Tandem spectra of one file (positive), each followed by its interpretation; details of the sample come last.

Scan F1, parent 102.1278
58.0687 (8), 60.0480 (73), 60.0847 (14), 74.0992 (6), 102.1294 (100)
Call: Best ion formula, uncertain: C6H16N+. RT = 5.2 min

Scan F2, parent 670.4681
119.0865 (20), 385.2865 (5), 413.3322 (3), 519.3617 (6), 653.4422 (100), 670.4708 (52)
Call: Neutral losses: NH3 to 653.4422. Main product ions: 653.4422 C40H61O7+, 119.0865 C9H11+. Likely formula C40H60O7 ([M+NH4]+, ion C40H64NO7+). RT = 5.4 min.
Possible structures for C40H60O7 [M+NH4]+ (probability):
  CCCCCCCCCCCCCCCCCC(=O)OCC(O)C1OC(c2ccc(C)cc2)OC2COC(c3ccc(C)cc3)OC21: 0.30
  CCCCCCCCCCCCCCCCCC(=O)OCC(O)C1OC(c2ccc(C)c(C)c2)OC2COC(c3ccccc3)OC21 (in silico): 0.03
  CCCCCCCCCCCCCCCC(=O)OCC(O)C1OC(c2ccc(CC)cc2)OC2COC(c3ccc(CC)cc3)OC21 (in silico): 0.03
  not listed: 0.64

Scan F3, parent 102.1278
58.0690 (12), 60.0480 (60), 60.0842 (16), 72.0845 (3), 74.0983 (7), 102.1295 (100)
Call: Best ion formula, uncertain: C6H16N+. RT = 8.3 min

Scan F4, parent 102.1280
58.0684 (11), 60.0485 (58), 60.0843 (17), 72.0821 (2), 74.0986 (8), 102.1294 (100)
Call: Best ion formula, uncertain: C6H16N+. RT = 8.5 min

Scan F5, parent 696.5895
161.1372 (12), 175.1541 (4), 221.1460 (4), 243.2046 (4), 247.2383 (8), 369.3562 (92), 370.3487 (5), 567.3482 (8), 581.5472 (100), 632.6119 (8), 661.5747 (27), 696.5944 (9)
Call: Best ion formula, uncertain: C45H78NO4+. A better scan would help confirm this. RT = 8.5 min

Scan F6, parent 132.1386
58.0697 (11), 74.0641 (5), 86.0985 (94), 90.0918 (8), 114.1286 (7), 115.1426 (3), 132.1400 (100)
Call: Ion formula C7H18NO+; adduct and structure open. A better scan would help confirm this. Some main peaks are unassigned, so the spectrum may be mixed. RT = 8.6 min

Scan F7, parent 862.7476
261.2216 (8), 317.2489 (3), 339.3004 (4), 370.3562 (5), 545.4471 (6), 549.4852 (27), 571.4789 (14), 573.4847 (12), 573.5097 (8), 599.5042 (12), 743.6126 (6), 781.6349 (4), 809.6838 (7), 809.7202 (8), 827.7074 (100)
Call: Neutral losses: H2O + NH3 to 827.7074. Fragments: 809.7202 C50H97O7+, 573.5097 C34H69O6+, 261.2216 C18H29O+. Likely formula C53H96O7 ([M+NH4]+, ion C53H100NO7+). RT = 8.8 min

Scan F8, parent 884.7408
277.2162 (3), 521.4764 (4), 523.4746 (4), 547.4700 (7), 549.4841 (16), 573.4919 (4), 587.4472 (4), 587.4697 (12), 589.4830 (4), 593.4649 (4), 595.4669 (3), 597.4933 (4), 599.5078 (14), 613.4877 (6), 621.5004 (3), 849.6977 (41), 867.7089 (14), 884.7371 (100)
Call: Likely formula C55H94O7 ([M+NH4]+, ion C55H98NO7+). A better scan would help confirm this. RT = 8.8 min

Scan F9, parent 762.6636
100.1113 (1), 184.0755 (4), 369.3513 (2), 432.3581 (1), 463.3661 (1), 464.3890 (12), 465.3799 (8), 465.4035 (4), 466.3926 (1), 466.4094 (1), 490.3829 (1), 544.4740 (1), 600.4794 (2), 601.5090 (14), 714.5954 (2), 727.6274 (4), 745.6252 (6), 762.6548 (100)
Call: Neutral losses: H2O + NH3 to 727.6274. Fragments with one fitting formula: 100.1113 C6H14N+. RT = 9.0 min

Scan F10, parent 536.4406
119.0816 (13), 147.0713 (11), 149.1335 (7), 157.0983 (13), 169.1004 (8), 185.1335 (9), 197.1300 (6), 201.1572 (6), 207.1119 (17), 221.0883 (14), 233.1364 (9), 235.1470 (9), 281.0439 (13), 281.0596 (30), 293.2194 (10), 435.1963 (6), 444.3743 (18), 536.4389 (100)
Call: Fragments with one fitting formula: 149.1335 C11H17+, 119.0816 C4H11N2O2+. RT = 9.4 min

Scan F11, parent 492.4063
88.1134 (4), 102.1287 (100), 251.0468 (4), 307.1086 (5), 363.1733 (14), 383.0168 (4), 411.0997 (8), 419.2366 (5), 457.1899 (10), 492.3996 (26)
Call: Fragments with one fitting formula: 102.1287 C6H16N+. Tentative formulas, best first: C30H54NO4+ 0.21. RT = 9.8 min

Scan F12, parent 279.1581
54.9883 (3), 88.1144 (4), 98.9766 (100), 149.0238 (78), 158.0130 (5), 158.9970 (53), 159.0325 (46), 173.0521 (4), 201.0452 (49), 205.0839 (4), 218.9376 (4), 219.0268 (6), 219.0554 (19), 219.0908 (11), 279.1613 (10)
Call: Likely calcium adduct ion: CaC10H27N2O4+. RT = 11.5 min

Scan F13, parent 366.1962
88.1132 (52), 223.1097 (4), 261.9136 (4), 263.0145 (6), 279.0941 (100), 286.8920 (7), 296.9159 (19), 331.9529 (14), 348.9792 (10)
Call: Fragments with one fitting formula: 88.1132 C5H14N+. Tentative formulas, best first: C25H24N3+ 0.10. RT = 17.5 min

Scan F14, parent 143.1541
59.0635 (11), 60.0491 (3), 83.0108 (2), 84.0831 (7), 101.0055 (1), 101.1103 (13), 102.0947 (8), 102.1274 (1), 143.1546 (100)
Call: Best ion formula, uncertain: C8H19N2+. This spectrum alone may not be enough to confirm it. RT = 17.9 min

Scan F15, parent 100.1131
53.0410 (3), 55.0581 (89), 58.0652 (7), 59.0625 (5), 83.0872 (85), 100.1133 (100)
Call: Neutral losses: NH3 to 83.0872. Ion formula C6H14N+; adduct and structure open. RT = 18.0 min

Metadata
Sample metadata: method: positive ion mode; run type: pooled QC
Project: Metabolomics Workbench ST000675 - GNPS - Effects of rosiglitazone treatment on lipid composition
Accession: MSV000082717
